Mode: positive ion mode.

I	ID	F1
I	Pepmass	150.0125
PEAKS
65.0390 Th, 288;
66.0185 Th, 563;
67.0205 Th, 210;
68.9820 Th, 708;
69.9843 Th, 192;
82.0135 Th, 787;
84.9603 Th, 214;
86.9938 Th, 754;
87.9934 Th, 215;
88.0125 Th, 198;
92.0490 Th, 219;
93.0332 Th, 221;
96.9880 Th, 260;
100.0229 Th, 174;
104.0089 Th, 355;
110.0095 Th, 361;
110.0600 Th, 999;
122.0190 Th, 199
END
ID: Mass differences fit CO to 122.0190. No confident formula. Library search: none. RT = 67 s

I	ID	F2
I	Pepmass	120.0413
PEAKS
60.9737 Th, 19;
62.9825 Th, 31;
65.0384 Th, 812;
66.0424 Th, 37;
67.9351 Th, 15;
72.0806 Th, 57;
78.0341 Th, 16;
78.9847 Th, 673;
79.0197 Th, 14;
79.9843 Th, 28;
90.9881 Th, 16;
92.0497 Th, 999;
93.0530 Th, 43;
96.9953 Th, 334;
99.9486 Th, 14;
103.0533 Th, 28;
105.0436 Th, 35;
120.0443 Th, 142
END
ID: Small ions: 65.0384 C5H5+. No confident formula. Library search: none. RT = 81 s

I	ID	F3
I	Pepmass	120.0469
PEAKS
60.9743 Th, 29;
65.0387 Th, 889 = C5H5+ loss of C2HNO;
66.0420 Th, 70;
72.0808 Th, 64;
72.9370 Th, 23;
78.9848 Th, 733;
80.9817 Th, 34;
80.9930 Th, 25;
92.0498 Th, 999 = C6H6N+ loss of CO;
93.0526 Th, 57;
96.9955 Th, 349;
98.9918 Th, 19;
99.0024 Th, 22;
102.0313 Th, 19;
105.0450 Th, 28;
110.0601 Th, 18;
115.0080 Th, 26;
120.0449 Th, 95 = C7H6NO+ (precursor)
END
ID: C7H6NO+; most likely C7H5NO as [M+H]+. No structure assigned. RT = 84 s.
Possible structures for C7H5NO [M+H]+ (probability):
Benzoxazole, c1ccc2ocnc2c1: 0.12
Anthranil, c1ccc2nocc2c1: 0.09
2-Hydroxybenzonitrile, N#Cc1ccccc1O: 0.04
none of these: 0.75

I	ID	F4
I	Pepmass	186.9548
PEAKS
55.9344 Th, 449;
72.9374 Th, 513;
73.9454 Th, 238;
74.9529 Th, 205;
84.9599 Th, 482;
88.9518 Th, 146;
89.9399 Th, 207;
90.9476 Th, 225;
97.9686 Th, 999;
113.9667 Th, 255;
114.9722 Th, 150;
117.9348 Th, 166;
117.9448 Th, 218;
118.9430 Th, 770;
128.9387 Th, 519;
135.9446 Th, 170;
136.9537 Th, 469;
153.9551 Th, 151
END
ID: Likely inorganic or metal-containing ion. RT = 92 s

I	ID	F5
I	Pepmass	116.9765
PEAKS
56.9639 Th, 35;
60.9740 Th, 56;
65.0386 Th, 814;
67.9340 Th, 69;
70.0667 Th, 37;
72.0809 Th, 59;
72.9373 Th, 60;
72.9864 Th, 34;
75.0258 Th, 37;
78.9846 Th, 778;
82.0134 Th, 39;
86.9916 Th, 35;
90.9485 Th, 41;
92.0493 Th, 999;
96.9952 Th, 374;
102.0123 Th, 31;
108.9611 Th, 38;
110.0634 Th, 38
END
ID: No confident formula. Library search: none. RT = 93 s

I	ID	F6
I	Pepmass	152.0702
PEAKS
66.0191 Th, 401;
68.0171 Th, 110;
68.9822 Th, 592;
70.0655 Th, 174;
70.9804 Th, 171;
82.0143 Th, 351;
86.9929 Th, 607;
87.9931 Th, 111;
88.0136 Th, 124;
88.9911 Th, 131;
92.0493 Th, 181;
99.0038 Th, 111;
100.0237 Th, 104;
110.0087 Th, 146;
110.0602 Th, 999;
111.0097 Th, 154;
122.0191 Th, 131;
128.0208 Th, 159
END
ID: Tentative composition C8H10NO2+. Some main peaks are unassigned, so the spectrum may be mixed. RT = 102 s

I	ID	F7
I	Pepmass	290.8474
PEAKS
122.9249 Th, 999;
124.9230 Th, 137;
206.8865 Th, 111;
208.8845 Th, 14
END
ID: Likely inorganic or metal-containing ion. RT = 132 s

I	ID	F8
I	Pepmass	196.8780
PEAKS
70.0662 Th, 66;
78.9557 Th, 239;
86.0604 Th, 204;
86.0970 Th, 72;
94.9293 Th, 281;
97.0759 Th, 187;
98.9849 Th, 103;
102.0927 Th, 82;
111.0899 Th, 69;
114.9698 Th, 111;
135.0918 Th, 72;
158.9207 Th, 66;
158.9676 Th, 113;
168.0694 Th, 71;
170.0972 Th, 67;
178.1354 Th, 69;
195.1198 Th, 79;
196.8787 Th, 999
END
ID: No confident formula. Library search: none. RT = 140 s

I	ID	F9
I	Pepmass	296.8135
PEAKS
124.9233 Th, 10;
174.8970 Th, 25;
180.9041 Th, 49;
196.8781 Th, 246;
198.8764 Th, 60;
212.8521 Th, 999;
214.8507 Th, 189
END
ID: Likely inorganic or metal-containing ion. RT = 140 s

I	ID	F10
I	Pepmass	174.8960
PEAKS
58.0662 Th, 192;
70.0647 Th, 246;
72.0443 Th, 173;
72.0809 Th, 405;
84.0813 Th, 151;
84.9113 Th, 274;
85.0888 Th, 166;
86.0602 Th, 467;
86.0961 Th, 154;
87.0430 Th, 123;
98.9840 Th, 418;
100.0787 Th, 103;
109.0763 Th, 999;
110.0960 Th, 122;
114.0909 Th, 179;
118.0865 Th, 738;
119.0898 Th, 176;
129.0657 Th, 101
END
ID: No confident formula. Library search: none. RT = 145 s

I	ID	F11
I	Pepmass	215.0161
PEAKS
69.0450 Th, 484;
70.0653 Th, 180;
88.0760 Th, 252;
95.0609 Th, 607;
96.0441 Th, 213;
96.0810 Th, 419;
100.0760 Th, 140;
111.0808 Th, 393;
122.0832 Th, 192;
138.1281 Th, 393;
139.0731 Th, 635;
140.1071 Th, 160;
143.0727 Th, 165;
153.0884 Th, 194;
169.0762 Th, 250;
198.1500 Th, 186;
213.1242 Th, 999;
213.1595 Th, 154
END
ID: No confident formula. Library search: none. RT = 153 s

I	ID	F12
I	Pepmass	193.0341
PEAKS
68.9972 Th, 464 = C3HO2+;
70.0003 Th, 16;
75.0442 Th, 35;
80.9739 Th, 44;
81.0699 Th, 16;
87.0079 Th, 141 = C3H3O3+;
93.0550 Th, 27;
95.0859 Th, 18;
98.9844 Th, 999;
100.9889 Th, 16;
101.0407 Th, 25;
111.0079 Th, 672 = C5H3O3+ loss of CH6O4;
112.0113 Th, 43;
115.0027 Th, 62 = C4H3O4+ loss of C2H6O3;
129.0186 Th, 273 = C5H5O4+ loss of CH2O2 + H2O;
130.0218 Th, 18;
139.0030 Th, 404;
140.0062 Th, 30
END
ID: Ion formula C6H9O7+; adduct and structure open. RT = 154 s

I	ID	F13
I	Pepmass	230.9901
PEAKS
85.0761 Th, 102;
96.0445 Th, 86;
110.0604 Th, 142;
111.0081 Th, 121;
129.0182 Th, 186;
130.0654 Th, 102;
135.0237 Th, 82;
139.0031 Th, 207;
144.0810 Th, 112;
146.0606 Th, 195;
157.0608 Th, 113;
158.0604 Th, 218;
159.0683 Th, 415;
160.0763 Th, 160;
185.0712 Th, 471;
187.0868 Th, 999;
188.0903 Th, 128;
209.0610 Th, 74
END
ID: Ion formula C6H8KO7+; adduct and structure open. Another ion of the same compound would help confirm this. Some main peaks are unassigned, so the spectrum may be mixed. RT = 154 s

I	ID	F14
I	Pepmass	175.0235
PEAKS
68.9971 Th, 999 = C3HO2+;
70.0008 Th, 43;
87.0079 Th, 160 = C3H3O3+ loss of C3H4O3;
98.9841 Th, 17;
103.0541 Th, 21;
111.0079 Th, 565 = C5H3O3+ loss of CH2O2 + H2O;
112.0112 Th, 31;
115.0029 Th, 24;
128.0496 Th, 60;
129.0189 Th, 57 = C5H5O4+ loss of CH2O2;
130.0654 Th, 373;
131.0684 Th, 36;
132.0447 Th, 101;
139.0031 Th, 125;
146.0603 Th, 311;
147.0631 Th, 34;
157.0772 Th, 15;
158.0618 Th, 31
END
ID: C6H7O6+; most likely C6H6O6 as [M+H]+. No structure assigned. This scan alone may not settle the call. RT = 157 s

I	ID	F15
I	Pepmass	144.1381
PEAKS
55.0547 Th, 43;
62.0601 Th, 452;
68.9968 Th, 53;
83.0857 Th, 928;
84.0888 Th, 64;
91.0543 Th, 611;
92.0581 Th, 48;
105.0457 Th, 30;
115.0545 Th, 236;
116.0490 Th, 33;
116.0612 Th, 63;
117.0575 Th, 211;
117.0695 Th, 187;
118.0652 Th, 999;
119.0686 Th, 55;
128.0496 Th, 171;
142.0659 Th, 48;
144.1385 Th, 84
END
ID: C8H18NO+; most likely C8H17NO as [M+H]+. No structure assigned. Some main peaks are unassigned, so the spectrum may be mixed. RT = 168 s

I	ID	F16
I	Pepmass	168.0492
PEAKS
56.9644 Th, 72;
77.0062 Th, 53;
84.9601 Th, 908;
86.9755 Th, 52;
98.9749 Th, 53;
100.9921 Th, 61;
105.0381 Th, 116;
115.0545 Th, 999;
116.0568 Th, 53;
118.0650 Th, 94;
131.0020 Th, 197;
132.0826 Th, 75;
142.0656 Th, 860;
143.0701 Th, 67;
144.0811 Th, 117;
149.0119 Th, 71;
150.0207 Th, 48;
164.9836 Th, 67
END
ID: Small ions: 118.0650 C8H8N+. No confident formula. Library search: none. RT = 183 s

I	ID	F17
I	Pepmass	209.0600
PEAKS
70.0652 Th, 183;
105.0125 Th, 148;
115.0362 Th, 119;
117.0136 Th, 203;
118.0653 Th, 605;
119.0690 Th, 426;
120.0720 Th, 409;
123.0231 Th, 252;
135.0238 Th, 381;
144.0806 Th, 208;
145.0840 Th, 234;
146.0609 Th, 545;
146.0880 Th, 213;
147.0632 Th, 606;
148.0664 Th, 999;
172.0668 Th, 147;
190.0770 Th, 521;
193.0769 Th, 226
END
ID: Small ions: 144.0806 C10H10N+, 118.0653 C8H8N+, 70.0652 C4H8N+. No confident formula. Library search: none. RT = 184 s

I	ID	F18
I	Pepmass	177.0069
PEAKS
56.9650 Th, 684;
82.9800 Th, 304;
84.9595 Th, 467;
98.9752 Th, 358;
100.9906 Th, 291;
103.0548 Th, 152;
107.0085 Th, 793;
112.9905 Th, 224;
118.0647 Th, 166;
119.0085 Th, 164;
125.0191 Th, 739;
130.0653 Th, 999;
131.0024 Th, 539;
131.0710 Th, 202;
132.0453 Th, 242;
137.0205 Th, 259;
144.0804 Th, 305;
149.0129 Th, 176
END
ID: Mass differences fit CO to 149.0129, CH2O2 to 131.0024, CH2O2 + H2O to 112.9905. No confident formula. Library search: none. RT = 185 s

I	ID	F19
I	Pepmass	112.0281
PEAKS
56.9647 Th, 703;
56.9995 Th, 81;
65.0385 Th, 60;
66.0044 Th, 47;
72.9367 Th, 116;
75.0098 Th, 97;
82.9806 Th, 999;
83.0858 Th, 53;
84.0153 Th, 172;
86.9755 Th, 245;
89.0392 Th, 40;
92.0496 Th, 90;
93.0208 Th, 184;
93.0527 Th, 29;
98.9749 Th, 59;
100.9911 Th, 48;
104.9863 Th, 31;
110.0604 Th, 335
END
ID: No confident formula. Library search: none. RT = 186 s

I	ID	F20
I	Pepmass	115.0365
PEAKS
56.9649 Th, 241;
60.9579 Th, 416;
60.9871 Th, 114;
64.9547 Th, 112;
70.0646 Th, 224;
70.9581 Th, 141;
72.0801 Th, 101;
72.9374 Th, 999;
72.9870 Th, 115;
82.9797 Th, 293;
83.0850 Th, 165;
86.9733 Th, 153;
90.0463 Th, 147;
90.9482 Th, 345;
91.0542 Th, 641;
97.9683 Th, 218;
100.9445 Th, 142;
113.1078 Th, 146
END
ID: No confident formula. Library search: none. RT = 199 s

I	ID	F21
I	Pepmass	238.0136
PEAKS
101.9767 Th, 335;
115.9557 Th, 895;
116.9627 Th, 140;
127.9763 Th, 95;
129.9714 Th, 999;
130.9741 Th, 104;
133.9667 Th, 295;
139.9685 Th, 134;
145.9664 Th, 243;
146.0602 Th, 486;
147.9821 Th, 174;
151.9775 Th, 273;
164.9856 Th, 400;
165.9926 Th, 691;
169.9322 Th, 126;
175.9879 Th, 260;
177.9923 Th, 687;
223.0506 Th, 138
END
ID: Likely inorganic or metal-containing ion. RT = 207 s

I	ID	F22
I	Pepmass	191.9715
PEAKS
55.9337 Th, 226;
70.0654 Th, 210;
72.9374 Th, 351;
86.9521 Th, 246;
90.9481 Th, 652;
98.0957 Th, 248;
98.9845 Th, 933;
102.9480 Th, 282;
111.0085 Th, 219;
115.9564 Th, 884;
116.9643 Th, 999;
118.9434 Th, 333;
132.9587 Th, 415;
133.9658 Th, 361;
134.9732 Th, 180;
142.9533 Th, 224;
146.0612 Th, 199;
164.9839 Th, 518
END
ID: Likely inorganic or metal-containing ion. RT = 212 s

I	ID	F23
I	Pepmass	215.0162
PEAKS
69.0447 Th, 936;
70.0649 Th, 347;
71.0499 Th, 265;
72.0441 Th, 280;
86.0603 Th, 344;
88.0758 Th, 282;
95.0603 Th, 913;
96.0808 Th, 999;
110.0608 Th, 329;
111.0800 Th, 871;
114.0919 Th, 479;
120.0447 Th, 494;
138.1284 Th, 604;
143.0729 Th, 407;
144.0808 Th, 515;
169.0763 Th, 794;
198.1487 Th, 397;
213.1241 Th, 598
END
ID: No confident formula. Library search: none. RT = 222 s

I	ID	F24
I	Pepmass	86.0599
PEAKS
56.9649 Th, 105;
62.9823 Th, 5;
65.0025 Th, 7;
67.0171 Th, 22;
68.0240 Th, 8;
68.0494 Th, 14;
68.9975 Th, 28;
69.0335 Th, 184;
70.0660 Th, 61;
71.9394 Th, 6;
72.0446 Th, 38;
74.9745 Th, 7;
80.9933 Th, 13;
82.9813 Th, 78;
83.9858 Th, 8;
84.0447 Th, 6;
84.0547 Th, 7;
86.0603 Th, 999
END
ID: C4H8NO+; most likely C4H7NO as [M+H]+. No structure assigned. RT = 227 s

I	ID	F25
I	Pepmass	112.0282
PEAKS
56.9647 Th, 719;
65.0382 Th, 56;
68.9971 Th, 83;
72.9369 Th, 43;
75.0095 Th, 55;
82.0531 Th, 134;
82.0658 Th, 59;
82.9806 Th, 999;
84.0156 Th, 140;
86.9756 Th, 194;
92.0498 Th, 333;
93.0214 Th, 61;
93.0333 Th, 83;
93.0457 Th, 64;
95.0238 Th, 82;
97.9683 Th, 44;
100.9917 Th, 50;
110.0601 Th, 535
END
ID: Small ions: 95.0238 C4H3N2O+. No confident formula. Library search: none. RT = 231 s

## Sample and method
Instrument: maXis
Preparation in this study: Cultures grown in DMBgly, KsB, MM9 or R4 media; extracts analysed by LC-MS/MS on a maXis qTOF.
Medium: DMBgly
Run type: medium control
Study: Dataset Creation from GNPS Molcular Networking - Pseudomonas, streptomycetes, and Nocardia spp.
